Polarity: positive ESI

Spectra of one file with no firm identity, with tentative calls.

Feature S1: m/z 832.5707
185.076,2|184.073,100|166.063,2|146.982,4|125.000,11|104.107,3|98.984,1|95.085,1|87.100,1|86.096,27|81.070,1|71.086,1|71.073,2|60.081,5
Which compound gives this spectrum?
Main product ions: 184.073 C5H15NO4P+, 86.096 C5H12N+. Best ion formula, uncertain: C44H83NO11P+. Estimated probability 0.72.

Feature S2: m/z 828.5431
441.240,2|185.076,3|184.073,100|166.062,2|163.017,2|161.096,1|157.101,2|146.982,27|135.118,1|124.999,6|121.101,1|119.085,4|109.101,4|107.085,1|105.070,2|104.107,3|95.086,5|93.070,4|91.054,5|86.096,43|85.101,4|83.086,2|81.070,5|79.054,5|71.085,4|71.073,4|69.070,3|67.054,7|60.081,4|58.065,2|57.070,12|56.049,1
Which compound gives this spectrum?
Peaks explained: 184.073 C5H15NO4P+, 86.096 C5H12N+, 67.054 C5H7+, 57.070 C4H9+. Best ion formula, uncertain: C44H79NO11P+. Estimated probability 0.87.

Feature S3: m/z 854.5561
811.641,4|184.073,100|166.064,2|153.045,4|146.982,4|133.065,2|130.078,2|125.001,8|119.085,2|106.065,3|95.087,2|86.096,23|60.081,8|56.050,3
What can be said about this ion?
Main product ions: 184.073 C5H15NO4P+, 86.096 C5H12N+, 60.081 C3H10N+. Tentatively the lipid PC 38:6;O3 (C46H80NO11P, [M+H]+). Estimated probability 0.62.

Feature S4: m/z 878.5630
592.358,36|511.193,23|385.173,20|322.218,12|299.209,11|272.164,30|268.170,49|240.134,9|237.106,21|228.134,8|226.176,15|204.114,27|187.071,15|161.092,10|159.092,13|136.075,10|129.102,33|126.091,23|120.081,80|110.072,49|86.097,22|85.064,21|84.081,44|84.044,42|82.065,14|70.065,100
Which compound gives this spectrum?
Small ions: 120.081 C8H10N+, 84.081 C5H10N+, 70.065 C4H8N+.

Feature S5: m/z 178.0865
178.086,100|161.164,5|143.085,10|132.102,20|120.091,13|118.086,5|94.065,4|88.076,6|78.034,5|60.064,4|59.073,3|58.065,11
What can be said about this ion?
Peaks explained: 78.034 C5H4N+, 58.065 C3H8N+. C10H12NO2+; most likely C10H11NO2 as [M+H]+. No structure assigned.

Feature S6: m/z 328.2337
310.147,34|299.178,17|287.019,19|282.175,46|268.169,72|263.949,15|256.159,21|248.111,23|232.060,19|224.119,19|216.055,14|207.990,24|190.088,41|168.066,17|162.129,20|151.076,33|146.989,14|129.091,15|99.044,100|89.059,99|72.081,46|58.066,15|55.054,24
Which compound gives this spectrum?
Small ions: 99.044 C5H7O2+, 89.059 C4H9O2+, 72.081 C4H10N+.

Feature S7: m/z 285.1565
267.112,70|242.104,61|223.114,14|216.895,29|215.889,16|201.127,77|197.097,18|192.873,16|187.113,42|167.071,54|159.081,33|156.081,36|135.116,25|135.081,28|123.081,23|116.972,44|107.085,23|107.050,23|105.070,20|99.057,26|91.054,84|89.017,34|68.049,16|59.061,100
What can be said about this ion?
Small ions: 135.081 C9H11O+, 91.054 C7H7+, 59.061 C2H7N2+.

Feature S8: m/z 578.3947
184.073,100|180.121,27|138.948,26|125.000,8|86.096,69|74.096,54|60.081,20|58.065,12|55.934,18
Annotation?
Small ions: 86.096 C5H12N+, 74.096 C4H12N+, 60.081 C3H10N+.

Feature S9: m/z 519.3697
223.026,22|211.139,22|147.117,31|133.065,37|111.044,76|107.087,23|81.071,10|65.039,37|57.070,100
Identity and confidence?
Small ions: 111.044 C6H7O2+, 65.039 C5H5+, 57.070 C4H9+.

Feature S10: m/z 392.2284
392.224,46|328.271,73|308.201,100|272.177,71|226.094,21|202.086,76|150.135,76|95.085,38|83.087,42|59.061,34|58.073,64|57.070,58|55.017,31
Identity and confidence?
Small ions: 95.085 C7H11+, 59.061 C2H7N2+, 57.070 C4H9+.

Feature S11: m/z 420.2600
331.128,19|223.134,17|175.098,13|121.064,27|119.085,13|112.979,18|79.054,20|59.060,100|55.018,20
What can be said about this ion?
Small ions: 79.054 C6H7+, 59.060 C2H7N2+, 55.018 C3H3O+.

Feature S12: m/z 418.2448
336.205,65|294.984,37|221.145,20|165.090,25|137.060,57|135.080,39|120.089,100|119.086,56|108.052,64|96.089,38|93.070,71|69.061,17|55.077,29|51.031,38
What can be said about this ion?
Small ions: 135.080 C9H11O+, 119.086 C9H11+, 93.070 C7H9+.

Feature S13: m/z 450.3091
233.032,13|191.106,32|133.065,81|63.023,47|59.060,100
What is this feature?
Small ions: 63.023 C5H3+, 59.060 C2H7N2+.

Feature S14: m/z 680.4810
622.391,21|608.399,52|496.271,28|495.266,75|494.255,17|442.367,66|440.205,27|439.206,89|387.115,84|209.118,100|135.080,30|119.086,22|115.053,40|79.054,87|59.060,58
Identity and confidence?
Small ions: 135.080 C9H11O+, 79.054 C6H7+, 59.060 C2H7N2+.

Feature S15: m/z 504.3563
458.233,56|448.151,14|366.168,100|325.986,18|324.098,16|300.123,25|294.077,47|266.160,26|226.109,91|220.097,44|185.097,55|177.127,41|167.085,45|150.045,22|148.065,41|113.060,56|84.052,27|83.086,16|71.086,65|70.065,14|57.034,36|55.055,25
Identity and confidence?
Small ions: 113.060 C6H9O2+, 71.086 C5H11+, 57.034 C3H5O+.

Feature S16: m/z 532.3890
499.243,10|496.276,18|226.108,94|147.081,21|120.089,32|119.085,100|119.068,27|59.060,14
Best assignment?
Small ions: 119.085 C9H11+, 59.060 C2H7N2+.
